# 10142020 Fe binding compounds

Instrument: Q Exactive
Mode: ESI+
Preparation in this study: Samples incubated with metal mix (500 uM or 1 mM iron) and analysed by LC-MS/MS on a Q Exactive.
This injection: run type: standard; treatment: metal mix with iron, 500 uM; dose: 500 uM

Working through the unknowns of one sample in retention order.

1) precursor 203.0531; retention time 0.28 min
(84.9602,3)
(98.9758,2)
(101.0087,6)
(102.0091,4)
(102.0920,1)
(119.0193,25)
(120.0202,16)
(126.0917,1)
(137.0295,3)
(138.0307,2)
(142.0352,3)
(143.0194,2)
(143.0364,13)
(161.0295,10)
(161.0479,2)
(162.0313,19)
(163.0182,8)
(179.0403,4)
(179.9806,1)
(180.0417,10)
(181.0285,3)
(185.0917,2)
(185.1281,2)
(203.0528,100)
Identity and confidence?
Ion formula C6H12NaO6+; adduct and structure open. Possibly formed in the source.

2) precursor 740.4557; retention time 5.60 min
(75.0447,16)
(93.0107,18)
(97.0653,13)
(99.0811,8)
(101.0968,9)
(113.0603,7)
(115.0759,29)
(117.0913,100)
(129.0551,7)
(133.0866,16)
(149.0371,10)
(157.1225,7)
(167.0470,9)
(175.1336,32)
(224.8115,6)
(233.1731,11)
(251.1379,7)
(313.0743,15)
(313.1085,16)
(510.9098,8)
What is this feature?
Fragments with one fitting formula: 133.0866 C6H13O3+, 115.0759 C6H11O2+, 113.0603 C6H9O2+, 101.0968 C6H13O+, 99.0811 C6H11O+, 97.0653 C6H9O+, 75.0447 C3H7O2+. Often a marker: 133.0866 (polyethylene glycol unit); isomers are possible. Formula: undetermined. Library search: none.

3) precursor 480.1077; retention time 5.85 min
(85.0152,6)
(88.9624,5)
(178.0318,11) <C9H8NOS+>
(182.9652,6)
(190.0322,100) <C10H8NOS+>
(196.0792,7) <C10H14NOS+>
(222.0049,12) <C10H8NOS2+>
(230.0677,11) <C10H16NOS2+>
(256.2624,6)
(293.0419,36) <C13H13N2O2S2+>
(312.9732,12)
(313.0041,8) <C13H13O3S3+>
(363.0829,17) <C17H19N2O3S2+>
(365.0985,27)
(379.0584,12) <C20H15N2O2S2+>
(428.5108,6)
(436.1229,6)
(462.0972,6) <C21H24N3O3S3+ (loss of H2O)>
(480.1079,64) <precursor>
Identity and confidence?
Likely formula C21H25N3O4S3 ([M+H]+, ion C21H26N3O4S3+).

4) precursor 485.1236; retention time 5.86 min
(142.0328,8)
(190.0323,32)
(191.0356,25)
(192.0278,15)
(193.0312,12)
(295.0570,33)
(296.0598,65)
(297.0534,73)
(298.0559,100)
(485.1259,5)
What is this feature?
Tentative formulas, best first: C20H25N2O10S+ (score 0.17, explains 86%). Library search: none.

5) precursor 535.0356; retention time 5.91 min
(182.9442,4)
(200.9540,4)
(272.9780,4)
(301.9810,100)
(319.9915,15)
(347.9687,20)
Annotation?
Reads as inorganic or metal-containing ion.
